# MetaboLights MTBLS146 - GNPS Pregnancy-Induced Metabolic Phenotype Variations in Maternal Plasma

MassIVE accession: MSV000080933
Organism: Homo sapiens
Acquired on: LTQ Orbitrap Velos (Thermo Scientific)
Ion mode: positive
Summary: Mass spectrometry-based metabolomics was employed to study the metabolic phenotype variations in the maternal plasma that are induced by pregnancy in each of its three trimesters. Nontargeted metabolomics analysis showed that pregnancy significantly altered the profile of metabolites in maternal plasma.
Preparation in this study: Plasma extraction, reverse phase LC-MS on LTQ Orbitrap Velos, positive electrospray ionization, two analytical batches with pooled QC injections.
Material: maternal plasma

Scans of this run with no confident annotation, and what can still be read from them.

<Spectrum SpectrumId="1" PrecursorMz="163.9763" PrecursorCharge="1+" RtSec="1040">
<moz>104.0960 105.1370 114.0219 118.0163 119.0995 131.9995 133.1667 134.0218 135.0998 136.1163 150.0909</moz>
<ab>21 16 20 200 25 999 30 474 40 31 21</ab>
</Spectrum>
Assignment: Reads as inorganic or metal-containing ion. This scan alone may not settle the call.

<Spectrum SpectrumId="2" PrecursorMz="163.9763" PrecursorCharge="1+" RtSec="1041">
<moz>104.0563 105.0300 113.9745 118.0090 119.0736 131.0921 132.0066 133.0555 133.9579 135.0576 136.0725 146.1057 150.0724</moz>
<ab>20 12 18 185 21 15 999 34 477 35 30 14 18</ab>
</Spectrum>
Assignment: Reads as inorganic or metal-containing ion. This scan alone may not settle the call.

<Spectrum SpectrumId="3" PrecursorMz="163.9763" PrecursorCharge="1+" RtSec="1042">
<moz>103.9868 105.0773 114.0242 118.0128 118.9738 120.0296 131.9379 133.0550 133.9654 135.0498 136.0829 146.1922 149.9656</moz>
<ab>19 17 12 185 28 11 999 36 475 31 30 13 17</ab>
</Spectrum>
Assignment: Reads as inorganic or metal-containing ion. This scan alone may not settle the call.
